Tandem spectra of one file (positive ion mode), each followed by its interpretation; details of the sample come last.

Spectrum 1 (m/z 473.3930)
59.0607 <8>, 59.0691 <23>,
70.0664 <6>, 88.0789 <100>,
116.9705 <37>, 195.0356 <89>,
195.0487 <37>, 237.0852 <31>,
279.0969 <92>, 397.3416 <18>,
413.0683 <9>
Low-mass fragments fit 70.0664 C4H8N+, 59.0607 C2H7N2+. RT 3.2 min.

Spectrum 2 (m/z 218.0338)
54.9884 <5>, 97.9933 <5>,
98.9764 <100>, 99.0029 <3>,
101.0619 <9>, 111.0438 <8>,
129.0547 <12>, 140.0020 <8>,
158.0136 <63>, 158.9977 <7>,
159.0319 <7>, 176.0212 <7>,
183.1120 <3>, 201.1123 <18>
Likely calcium adduct ion: CaC6H12NO5+. RT 3.6 min.

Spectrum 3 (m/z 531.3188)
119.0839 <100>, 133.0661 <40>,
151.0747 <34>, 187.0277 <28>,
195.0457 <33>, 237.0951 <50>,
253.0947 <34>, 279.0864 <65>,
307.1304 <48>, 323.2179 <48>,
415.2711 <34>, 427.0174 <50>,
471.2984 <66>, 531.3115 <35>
Neutral losses: C2H4O2 to 471.2984. RT 3.5 min.

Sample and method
Sample origin: Homo sapiens
Clinical group: bipolar disorder (type I)
Material: fasted plasma
Method: positive mode QTOF
Data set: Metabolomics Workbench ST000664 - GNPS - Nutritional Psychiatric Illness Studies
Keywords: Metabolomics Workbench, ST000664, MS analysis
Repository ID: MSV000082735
